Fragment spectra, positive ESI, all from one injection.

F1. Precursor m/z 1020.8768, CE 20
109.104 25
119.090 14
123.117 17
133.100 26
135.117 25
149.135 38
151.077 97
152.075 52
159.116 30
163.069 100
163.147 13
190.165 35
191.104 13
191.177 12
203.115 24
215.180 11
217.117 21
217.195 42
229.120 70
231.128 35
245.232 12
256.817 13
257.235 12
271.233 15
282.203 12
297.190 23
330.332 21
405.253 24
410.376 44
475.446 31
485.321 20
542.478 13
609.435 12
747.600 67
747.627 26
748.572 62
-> Small ions: 159.116 C12H15+, 135.117 C10H15+, 123.117 C9H15+. RT = 9.8 min

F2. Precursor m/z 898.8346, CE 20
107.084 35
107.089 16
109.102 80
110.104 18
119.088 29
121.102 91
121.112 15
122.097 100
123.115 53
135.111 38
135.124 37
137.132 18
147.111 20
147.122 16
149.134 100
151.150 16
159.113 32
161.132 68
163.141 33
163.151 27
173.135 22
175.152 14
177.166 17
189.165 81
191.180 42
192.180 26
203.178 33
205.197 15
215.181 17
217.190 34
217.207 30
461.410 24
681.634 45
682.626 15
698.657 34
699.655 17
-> Small ions: 161.132 C12H17+, 137.132 C10H17+, 122.097 C8H12N+, 109.102 C8H13+. RT = 9.9 min

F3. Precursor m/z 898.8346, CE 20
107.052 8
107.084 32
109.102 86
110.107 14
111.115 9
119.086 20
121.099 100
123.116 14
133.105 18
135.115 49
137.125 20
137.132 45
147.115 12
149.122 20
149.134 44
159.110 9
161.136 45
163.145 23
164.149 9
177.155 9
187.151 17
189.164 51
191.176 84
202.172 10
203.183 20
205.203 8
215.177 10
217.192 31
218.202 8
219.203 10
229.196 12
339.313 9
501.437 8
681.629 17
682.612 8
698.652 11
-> Small ions: 123.116 C9H15+, 119.086 C9H11+. RT = 9.9 min

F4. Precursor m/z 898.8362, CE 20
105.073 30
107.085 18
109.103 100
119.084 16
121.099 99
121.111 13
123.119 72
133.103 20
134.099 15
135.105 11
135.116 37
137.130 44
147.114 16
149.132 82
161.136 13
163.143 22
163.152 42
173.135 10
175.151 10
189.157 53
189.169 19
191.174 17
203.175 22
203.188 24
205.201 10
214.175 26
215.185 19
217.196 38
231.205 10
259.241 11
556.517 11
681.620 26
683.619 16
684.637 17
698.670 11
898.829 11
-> Small ions: 163.143 C7H19N2O2+, 149.132 C11H17+, 135.116 C10H15+, 107.085 C8H11+. RT = 9.9 min

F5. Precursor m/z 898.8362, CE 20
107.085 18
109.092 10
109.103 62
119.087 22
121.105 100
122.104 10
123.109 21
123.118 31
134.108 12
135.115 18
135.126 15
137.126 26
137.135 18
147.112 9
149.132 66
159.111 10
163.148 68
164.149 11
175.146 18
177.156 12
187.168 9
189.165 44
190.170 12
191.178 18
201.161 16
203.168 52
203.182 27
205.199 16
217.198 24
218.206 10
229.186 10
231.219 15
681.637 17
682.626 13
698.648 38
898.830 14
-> Small ions: 163.148 C12H19+, 149.132 C11H17+, 147.112 C6H15N2O2+, 123.118 C9H15+, 107.085 C8H11+. RT = 9.9 min

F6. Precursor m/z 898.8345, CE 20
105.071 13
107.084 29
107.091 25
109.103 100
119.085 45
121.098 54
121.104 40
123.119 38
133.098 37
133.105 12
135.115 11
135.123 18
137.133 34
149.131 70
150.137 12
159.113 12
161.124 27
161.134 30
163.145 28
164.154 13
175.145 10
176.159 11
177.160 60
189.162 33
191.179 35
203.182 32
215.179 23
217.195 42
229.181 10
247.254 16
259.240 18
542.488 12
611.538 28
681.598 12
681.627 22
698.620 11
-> Small ions: 137.133 C10H17+, 119.085 C9H11+. RT = 9.9 min

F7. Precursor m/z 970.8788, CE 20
107.086 4
109.105 4
123.119 9
123.128 4
163.143 2
175.150 5
210.177 8
263.228 3
263.237 6 C18H31O+
291.236 2
311.264 2
332.759 3
411.378 3
525.463 2
591.534 2
599.402 2
599.503 63 C39H67O4+
600.501 36 C38H66NO4+
601.494 5
601.519 2
671.582 2
671.612 4
673.547 3
673.610 100 C44H81O4+
674.613 59
675.609 30
676.617 3
677.649 2
687.502 2
687.642 2
936.856 4
953.852 27 C62H113O6+ (NH3 lost)
954.834 9
954.868 7
955.860 2
970.874 36 C62H116NO6+ precursor
-> Composition C62H116NO6+; not identified further. Likely class: Glycerolipids. This scan alone may not settle the call. Estimated probability 0.97. RT = 9.9 min

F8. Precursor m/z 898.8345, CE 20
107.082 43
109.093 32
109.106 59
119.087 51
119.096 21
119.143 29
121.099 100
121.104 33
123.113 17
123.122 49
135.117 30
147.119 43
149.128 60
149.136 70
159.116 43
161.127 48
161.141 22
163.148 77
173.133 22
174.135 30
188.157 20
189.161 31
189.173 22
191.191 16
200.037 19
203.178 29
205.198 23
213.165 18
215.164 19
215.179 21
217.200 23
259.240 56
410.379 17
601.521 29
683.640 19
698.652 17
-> Small ions: 173.133 C13H17+, 163.148 C12H19+, 149.128 C6H17N2O2+, 135.117 C10H15+. RT = 9.9 min

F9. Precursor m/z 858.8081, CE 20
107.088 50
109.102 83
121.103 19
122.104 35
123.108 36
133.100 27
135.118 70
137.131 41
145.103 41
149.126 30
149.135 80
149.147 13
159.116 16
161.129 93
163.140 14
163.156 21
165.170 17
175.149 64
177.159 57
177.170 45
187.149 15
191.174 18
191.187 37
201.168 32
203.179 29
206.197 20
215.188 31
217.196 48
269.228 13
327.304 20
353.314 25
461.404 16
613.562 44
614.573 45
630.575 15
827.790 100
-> Small ions: 163.156 C6H19N4O+, 135.118 C10H15+, 109.102 C8H13+. RT = 9.9 min

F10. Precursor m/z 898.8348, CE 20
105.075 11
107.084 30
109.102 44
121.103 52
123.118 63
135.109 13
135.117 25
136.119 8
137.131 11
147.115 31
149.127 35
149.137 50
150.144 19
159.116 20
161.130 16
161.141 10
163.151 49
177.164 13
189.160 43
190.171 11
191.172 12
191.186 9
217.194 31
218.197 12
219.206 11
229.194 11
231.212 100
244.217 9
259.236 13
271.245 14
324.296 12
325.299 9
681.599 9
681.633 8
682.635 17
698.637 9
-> Small ions: 159.116 C12H15+, 135.117 C10H15+, 109.102 C8H13+. RT = 9.9 min

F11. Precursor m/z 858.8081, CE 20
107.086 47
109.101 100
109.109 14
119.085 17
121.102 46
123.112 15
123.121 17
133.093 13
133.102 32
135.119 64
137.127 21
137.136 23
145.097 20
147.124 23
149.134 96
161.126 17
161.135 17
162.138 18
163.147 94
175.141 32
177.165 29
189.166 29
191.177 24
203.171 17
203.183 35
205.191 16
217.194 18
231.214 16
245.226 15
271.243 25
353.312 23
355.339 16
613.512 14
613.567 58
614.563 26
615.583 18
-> Small ions: 147.124 C5H15N4O+, 119.085 C9H11+, 109.101 C8H13+, 107.086 C8H11+. RT = 9.9 min

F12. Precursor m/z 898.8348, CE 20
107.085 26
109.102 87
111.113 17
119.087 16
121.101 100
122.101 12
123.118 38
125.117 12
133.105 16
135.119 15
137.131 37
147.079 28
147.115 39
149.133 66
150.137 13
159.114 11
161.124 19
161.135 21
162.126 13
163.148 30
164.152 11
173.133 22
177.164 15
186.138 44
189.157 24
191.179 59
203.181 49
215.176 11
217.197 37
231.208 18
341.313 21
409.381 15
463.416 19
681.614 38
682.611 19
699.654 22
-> Small ions: 173.133 C13H17+, 163.148 C12H19+, 149.133 C11H17+, 123.118 C9H15+, 109.102 C8H13+. RT = 9.9 min

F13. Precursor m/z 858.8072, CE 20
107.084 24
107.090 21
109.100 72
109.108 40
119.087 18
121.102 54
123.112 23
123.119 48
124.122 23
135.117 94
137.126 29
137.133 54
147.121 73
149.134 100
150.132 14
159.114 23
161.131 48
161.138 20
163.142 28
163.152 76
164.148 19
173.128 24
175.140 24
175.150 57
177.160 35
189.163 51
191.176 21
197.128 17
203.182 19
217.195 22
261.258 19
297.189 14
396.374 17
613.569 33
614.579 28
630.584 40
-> Small ions: 137.133 C10H17+, 135.117 C10H15+, 109.100 C8H13+. RT = 9.9 min

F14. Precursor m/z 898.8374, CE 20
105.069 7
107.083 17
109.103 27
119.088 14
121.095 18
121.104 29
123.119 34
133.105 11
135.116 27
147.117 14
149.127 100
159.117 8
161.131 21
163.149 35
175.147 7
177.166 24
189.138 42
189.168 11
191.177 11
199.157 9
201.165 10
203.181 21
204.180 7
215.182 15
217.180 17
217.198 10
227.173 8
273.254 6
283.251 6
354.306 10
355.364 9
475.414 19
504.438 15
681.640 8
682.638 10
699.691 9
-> Small ions: 163.149 C12H19+, 159.117 C12H15+, 149.127 C6H17N2O2+, 147.117 C11H15+. RT = 9.9 min

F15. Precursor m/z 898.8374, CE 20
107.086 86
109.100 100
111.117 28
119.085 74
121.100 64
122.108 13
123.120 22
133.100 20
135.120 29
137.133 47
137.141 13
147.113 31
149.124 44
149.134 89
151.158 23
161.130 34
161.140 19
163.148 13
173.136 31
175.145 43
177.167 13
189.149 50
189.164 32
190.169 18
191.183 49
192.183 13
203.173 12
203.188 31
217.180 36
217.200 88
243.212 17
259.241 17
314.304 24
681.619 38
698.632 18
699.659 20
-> Small ions: 163.148 C12H19+, 161.140 C6H17N4O+, 137.133 C10H17+, 119.085 C9H11+, 111.117 C8H15+, 107.086 C8H11+. RT = 9.9 min

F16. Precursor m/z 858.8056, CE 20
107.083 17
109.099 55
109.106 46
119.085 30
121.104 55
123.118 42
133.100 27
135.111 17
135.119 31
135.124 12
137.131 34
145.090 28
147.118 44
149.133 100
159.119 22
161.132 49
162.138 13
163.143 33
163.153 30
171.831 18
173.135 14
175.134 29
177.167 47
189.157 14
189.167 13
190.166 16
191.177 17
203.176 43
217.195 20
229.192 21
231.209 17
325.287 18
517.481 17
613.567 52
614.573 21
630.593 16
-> Small ions: 163.143 C7H19N2O2+, 161.132 C12H17+, 149.133 C11H17+, 123.118 C9H15+, 119.085 C9H11+. RT = 9.9 min

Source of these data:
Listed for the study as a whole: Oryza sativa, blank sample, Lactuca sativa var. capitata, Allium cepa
Acquired on: Waters Xevo G2 Q-Tof
Sample metadata: organism: Glehnia littoralis; tissue: leaf, stem
Project: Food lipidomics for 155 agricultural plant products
